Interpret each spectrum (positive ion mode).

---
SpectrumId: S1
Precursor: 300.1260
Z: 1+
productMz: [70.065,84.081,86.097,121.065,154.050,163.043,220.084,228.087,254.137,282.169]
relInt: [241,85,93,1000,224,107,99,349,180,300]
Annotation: By mass alone: 154.050 C7H8NO3+, 121.065 C8H9O+, 86.097 C5H12N+, 84.081 C5H10N+, 70.065 C4H8N+. tR 7.5 min.

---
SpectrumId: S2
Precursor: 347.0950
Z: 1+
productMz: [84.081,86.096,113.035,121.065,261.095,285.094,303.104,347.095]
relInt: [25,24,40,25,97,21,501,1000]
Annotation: Ion C12H20NaO10+, likely [M+Na]+ of C12H20O10; structure open. Confidence 0.88. tR 7.5 min.
Fragment ions: 347.095 C12H20NaO10+ (precursor) | 303.104 C11H20NaO8+ loss of CO2 | 285.094 C11H18NaO7+ loss of CH2O3 | 261.095 C9H18NaO7+ loss of C3H2O3 | 121.065 C8H9O+

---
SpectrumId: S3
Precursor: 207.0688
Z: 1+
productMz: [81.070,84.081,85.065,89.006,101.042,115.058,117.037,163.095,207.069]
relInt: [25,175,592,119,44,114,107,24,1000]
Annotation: By mass alone: 85.065 C5H9O+. tR 7.5 min.

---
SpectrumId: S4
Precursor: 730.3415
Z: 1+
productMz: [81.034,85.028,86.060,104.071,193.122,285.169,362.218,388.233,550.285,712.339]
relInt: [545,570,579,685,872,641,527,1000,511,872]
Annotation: By mass alone: 104.071 C4H10NO2+, 86.060 C4H8NO+, 85.028 C4H5O2+, 81.034 C5H5O+. tR 7.6 min.

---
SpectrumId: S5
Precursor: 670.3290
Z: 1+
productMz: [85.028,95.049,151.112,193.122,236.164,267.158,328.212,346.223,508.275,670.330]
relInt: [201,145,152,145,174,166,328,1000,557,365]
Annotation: Precursor loses C6H10O5 to 508.275, C12H20O10 to 346.223. Candidate ion formulas, none certain: C29H52NO16+ (100% of fragment height); C40H49NO6P+ (100% of fragment height). Top candidate: [M+H]+ of C29H51NO16. Under C29H52NO16+: main product ions: 508.275 C23H42NO11+, 346.223 C17H32NO6+, 328.212 C17H30NO5+, 267.158 C15H23O4+, 236.164 C14H22NO2+, 193.122 C12H17O2+, 151.112 C10H15O+, 95.049 C6H7O+, 85.028 C4H5O2+. tR 7.8 min.

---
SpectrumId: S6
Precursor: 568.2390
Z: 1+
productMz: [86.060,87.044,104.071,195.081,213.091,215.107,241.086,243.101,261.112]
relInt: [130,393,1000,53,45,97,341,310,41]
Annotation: Tentative composition C27H38NO12+. Confidence 0.59. tR 8.0 min.
Fragment ions: 261.112 C15H17O4+ | 243.101 C15H15O3+ | 241.086 C15H13O3+ | 215.107 C14H15O2+ | 213.091 C14H13O2+ | 195.081 C14H11O+ | 104.071 C4H10NO2+ | 87.044 C4H7O2+ | 86.060 C4H8NO+

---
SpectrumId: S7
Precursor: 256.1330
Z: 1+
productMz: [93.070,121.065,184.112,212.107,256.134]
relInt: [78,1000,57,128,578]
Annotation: [M+H]+ of C16H17NO2; best candidate, uncertain: N-[2-(4-hydroxyphenyl)ethyl]-2-phenylacetamide, O=C(Cc1ccccc1)NCCc1ccc(O)cc1. Confidence 0.64. tR 8.0 min.
Ranked candidates for C16H17NO2 [M+H]+: N-[2-(4-hydroxyphenyl)ethyl]-2-phenylacetamide, O=C(Cc1ccccc1)NCCc1ccc(O)cc1 (64%) | not listed (36%)
Fragment ions: 256.134 C16H18NO2+ (precursor) | 212.107 C14H14NO+ loss of C2H4O | 184.112 C13H14N+ loss of C3H4O2 | 121.065 C8H9O+ loss of C8H9NO | 93.070 C7H9+ loss of C9H9NO2

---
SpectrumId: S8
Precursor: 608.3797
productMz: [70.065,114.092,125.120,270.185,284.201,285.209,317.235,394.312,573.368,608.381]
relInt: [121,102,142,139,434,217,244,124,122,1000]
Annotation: Tentative composition C33H54NO9+. A better scan would help confirm this. Confidence 0.84. tR 8.2 min.
Fragment ions: 608.381 C33H54NO9+ (precursor) | 573.368 C33H51NO7+• | 394.312 C27H40NO+ | 317.235 C20H31NO2+• | 285.209 C19H27NO+• | 284.201 C19H26NO+ | 270.185 C18H24NO+ | 114.092 C6H12NO+ | 70.065 C4H8N+

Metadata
Sample origin: Solanum lycopersicum
Acquired on: Q Exactive
Method: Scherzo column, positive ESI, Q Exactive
Material: Leaves
Extract: methanol-water (1:1)
Study: Tomato Endophyte Positive Mode
